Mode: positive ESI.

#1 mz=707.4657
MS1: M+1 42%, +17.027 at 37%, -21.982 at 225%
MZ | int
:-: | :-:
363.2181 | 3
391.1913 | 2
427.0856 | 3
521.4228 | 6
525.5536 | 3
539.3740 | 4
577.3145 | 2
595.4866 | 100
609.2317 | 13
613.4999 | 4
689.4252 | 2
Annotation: A weak lead: PA 35:3, C38H69O8P, [M+Na]+. Another ion of the same compound would help confirm this. Retention 45.5 min. Collision energy 35.

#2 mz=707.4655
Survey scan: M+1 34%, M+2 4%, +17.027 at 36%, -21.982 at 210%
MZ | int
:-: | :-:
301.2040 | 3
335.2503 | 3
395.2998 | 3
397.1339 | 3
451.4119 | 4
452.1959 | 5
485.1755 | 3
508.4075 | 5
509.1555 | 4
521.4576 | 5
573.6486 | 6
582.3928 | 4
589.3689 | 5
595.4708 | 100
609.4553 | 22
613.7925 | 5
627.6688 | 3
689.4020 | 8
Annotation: Tentative composition C38H69NaO8P+. Another ion of the same compound would help confirm this. Retention 45.5 min. Collision energy 35.

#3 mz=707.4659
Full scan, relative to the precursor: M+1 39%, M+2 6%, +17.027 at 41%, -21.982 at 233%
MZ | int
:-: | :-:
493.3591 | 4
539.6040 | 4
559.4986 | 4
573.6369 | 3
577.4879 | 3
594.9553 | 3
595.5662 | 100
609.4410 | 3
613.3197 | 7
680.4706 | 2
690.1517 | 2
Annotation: Tentative composition C38H69NaO8P+. Another ion of the same compound would help confirm this. Much of the strong signal is not assigned to this ion. Retention 45.5 min. Collision energy 35.

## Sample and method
Study organism: Brassica oleracea var. capitata
Instrument: LTQ-FT (Thermo Fisher Scientific)
This injection: cultivar: K7-705; tissue: leaf; organism: Brassica oleracea var. capitata
Dataset: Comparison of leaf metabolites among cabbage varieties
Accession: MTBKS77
